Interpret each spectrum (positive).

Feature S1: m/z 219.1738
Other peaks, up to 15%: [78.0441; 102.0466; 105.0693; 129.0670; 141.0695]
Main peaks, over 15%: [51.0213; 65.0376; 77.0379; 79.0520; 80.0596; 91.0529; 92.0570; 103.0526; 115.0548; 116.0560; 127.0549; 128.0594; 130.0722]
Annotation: Likely formula C15H22O ([M+H]+, ion C15H23O+). A better scan would help confirm this. Eluted at 105 s.
Annotated peaks: 115.0548 = C9H7+; 105.0693 = C8H9+; 103.0526 = C8H7+; 91.0529 = C7H7+; 77.0379 = C6H5+; 65.0376 = C5H5+; 51.0213 = C4H3+

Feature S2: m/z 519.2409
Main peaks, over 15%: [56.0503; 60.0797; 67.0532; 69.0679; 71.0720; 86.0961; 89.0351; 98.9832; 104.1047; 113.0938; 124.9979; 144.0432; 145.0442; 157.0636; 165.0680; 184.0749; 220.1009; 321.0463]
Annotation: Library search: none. No confident formula. By mass alone: 86.0961 C5H12N+, 60.0797 C3H10N+, 56.0503 C3H6N+. Eluted at 90 s.

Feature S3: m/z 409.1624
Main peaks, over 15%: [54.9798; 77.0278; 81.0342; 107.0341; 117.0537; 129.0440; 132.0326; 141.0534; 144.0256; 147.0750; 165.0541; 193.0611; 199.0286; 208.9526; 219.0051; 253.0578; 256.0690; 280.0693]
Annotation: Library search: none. No confident formula. By mass alone: 147.0750 C5H11N2O3+, 117.0537 C5H9O3+. Eluted at 114 s.

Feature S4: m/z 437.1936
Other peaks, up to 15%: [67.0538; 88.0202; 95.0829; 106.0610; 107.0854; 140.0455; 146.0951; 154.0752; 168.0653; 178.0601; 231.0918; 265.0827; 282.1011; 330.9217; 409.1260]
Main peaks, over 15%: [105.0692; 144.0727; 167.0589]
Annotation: Ion formula probably C24H30NaO6+. A better scan would help confirm this. Much of the strong signal is not assigned to this ion. Eluted at 133 s.

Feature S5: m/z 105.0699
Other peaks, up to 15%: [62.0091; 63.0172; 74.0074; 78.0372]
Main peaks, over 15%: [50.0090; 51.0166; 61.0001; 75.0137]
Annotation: Composition C8H9+; not identified further. Much of the strong signal is not assigned to this ion. Eluted at 117 s.

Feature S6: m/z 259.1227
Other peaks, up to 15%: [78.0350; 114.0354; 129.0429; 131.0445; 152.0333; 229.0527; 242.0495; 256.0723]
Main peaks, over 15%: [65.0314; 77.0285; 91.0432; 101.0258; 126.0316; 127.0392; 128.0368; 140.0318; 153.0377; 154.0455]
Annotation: Composition C18H15N2+; not identified further. A better scan would help confirm this. Much of the strong signal is not assigned to this ion. Eluted at 91 s.

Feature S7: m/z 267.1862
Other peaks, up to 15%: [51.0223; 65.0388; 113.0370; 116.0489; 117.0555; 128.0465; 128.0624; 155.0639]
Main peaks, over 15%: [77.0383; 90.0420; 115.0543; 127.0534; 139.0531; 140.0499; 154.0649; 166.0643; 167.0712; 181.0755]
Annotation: Reads as calcium adduct ion (CaC14H29NO+). Eluted at 101 s.

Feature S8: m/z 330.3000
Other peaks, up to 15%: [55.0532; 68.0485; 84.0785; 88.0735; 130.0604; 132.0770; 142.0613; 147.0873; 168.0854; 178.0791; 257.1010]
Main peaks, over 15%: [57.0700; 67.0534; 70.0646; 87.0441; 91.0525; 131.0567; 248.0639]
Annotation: Composition C19H40NO3+; not identified further. A better scan would help confirm this. Eluted at 132 s.
Annotated peaks: 91.0525 = C7H7+; 87.0441 = C4H7O2+; 70.0646 = C4H8N+; 68.0485 = C4H6N+; 67.0534 = C5H7+; 57.0700 = C4H9+; 55.0532 = C4H7+

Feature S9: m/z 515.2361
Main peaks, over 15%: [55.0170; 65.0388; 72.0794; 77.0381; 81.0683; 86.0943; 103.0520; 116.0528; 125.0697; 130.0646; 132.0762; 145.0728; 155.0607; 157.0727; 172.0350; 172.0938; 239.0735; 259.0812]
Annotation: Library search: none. No confident formula. By mass alone: 72.0794 C4H10N+, 65.0388 C5H5+, 55.0170 C3H3O+. Eluted at 104 s.

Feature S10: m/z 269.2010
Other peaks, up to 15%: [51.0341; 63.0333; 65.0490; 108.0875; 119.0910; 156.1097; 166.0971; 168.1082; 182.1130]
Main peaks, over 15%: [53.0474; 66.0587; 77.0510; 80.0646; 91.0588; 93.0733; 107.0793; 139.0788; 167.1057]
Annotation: Ion formula probably C18H25N2+. A better scan would help confirm this. Much of the strong signal is not assigned to this ion. Eluted at 109 s.

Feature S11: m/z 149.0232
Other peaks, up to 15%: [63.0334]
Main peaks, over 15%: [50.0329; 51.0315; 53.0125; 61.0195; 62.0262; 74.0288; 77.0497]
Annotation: Ion formula probably C8H5O3+. Much of the strong signal is not assigned to this ion. Eluted at 107 s.

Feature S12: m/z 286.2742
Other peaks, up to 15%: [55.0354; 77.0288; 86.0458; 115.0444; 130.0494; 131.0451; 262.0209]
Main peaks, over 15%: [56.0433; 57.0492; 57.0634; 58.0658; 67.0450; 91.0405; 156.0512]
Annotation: Composition C17H36NO2+; not identified further. A better scan would help confirm this. Much of the strong signal is not assigned to this ion. Eluted at 127 s.

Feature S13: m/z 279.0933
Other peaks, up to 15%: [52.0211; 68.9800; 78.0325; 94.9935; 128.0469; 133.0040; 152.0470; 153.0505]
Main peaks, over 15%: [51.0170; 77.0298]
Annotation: Ion formula probably C18H16OP+. A better scan would help confirm this. Much of the strong signal is not assigned to this ion. Eluted at 116 s.

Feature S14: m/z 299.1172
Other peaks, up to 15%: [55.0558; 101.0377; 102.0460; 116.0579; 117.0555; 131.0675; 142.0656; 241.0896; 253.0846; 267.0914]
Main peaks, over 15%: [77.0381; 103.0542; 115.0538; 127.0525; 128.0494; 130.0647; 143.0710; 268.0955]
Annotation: Ion formula probably C20H15N2O+. Eluted at 100 s.
Annotated peaks: 267.0914 = C19H11N2+; 142.0656 = C10H8N+; 130.0647 = C9H8N+; 128.0494 = C9H6N+; 127.0525 = C10H7+; 115.0538 = C9H7+; 103.0542 = C8H7+; 101.0377 = C8H5+; 77.0381 = C6H5+
Structure candidates for C20H14N2O [M+H]+, most likely first: 1-(naphthalen-1-yldiazenyl)naphthalen-2-ol, Oc1ccc2ccccc2c1N=Nc1cccc2ccccc12: 0.38; 4-(naphthalen-1-yldiazenyl)naphthalen-1-ol, Oc1ccc(N=Nc2cccc3ccccc23)c2ccccc12: 0.06; 2-(naphthalen-1-yldiazenyl)naphthalen-1-ol, Oc1c(N=Nc2cccc3ccccc23)ccc2ccccc12: 0.05; none of these: 0.51

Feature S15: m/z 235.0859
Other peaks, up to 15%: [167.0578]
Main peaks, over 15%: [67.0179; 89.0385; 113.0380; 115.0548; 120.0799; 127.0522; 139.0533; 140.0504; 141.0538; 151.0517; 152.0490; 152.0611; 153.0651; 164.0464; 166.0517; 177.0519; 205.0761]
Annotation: Likely formula C15H10N2O ([M+H]+, ion C15H11N2O+). Eluted at 99 s.
Annotated peaks: 205.0761 = C14H9N2+; 152.0490 = C11H6N+; 140.0504 = C10H6N+; 139.0533 = C11H7+; 127.0522 = C10H7+; 115.0548 = C9H7+; 113.0380 = C9H5+; 89.0385 = C7H5+; 67.0179 = C4H3O+
Structure candidates for C15H10N2O [M+H]+, most likely first: Cc1cc(=O)c2nccc3c4ccccc4n1c23: 0.16; none of these: 0.84

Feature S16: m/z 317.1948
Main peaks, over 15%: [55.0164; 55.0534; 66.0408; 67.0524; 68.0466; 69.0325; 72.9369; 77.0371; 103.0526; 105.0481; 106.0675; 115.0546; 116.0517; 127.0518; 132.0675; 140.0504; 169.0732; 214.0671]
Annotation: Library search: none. No confident formula. By mass alone: 115.0546 C9H7+, 55.0534 C4H7+, 55.0164 C3H3O+. Eluted at 91 s.

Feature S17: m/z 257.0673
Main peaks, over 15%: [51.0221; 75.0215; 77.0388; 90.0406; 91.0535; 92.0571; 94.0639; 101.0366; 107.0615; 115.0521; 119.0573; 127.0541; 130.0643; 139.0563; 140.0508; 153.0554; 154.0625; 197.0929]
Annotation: Composition C15H10N2NaO+; not identified further. This ion alone may not settle the call. Eluted at 99 s.

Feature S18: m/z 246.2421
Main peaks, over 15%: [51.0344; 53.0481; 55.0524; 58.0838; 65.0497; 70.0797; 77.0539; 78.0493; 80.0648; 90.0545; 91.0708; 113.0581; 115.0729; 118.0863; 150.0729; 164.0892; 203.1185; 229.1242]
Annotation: Ion formula probably C14H32NO2+. A better scan would help confirm this. Much of the strong signal is not assigned to this ion. Eluted at 98 s.

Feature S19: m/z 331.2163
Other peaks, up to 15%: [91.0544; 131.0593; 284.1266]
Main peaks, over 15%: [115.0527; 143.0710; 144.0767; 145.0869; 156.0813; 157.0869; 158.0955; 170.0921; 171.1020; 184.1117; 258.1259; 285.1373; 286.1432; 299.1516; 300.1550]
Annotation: Tentatively CN1C(=CC2=[N+](C)c3ccccc3C2(C)C)C(C)(C)c2ccccc21 (C23H27N2, [M]+). Eluted at 103 s.
Annotated peaks: 258.1259 = C19H16N+; 184.1117 = C13H14N+; 158.0955 = C11H12N+; 156.0813 = C11H10N+; 131.0593 = C8H7N2+; 115.0527 = C9H7+; 91.0544 = C7H7+
Structure candidates for C23H27N2 [M]+, most likely first: CN1C(=CC2=[N+](C)c3ccccc3C2(C)C)C(C)(C)c2ccccc21: 0.59; none of these: 0.41

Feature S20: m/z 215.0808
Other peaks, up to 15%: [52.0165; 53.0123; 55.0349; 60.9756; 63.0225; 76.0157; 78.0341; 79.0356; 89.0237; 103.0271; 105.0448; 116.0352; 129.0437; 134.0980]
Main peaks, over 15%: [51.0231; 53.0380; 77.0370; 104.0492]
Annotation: Ion formula probably C12H11N2O2+. Eluted at 101 s.
Annotated peaks: 129.0437 = C8H5N2+; 105.0448 = C6H5N2+; 104.0492 = C7H6N+; 78.0341 = C5H4N+; 77.0370 = C6H5+; 63.0225 = C5H3+; 53.0380 = C4H5+; 53.0123 = C2HN2+; 52.0165 = C3H2N+; 51.0231 = C4H3+

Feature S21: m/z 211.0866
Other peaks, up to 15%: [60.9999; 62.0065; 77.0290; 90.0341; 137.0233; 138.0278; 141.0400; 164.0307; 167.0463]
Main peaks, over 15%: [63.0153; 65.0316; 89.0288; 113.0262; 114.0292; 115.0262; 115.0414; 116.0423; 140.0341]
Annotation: Ion formula probably C13H11N2O+. A better scan would help confirm this. Much of the strong signal is not assigned to this ion. Eluted at 115 s.

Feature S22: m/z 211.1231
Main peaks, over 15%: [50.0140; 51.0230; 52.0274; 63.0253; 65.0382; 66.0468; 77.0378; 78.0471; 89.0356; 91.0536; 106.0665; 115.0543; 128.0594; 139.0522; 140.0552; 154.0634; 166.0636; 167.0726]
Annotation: Likely formula C14H14N2 ([M+H]+, ion C14H15N2+). Eluted at 110 s.
Annotated peaks: 166.0636 = C12H8N+; 154.0634 = C11H8N+; 139.0522 = C11H7+; 115.0543 = C9H7+; 91.0536 = C7H7+; 77.0378 = C6H5+; 65.0382 = C5H5+; 51.0230 = C4H3+
Structure candidates for C14H14N2 [M+H]+, most likely first: N,N-diphenylaziridin-1-amine, c1ccc(N(c2ccccc2)N2CC2)cc1: 0.07; 2-ethenyl-1,1-diphenylhydrazine, C=CNN(c1ccccc1)c1ccccc1: 0.05; none of these: 0.88

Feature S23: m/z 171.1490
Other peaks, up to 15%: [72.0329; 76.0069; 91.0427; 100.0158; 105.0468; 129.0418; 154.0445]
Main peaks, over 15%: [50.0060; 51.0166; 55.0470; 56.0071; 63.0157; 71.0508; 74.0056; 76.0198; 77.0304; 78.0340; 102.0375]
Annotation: Ion formula probably C9H19N2O+. A better scan would help confirm this. Much of the strong signal is not assigned to this ion. Eluted at 91 s.

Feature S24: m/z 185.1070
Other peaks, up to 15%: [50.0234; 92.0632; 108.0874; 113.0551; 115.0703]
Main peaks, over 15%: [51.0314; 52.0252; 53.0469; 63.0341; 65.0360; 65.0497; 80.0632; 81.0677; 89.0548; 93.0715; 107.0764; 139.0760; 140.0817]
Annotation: Composition C12H13N2+; not identified further. A better scan would help confirm this. Much of the strong signal is not assigned to this ion. Eluted at 107 s.

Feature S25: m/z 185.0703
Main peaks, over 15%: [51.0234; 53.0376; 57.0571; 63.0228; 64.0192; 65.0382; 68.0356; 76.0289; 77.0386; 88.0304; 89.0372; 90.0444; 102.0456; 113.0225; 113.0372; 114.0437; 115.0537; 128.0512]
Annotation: Ion formula probably C11H9N2O+. Eluted at 94 s.
Annotated peaks: 115.0537 = C9H7+; 113.0372 = C9H5+; 89.0372 = C7H5+; 77.0386 = C6H5+; 65.0382 = C5H5+; 64.0192 = C4H2N+; 63.0228 = C5H3+; 53.0376 = C4H5+; 51.0234 = C4H3+

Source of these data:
Organism or sample type: Antarctic bacteria
MS platform: Agilent QTOF
Sample: medium: M2
Study: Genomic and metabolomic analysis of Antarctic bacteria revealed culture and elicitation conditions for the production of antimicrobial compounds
Keywords: Metabolome, Antarctic, Bacteria
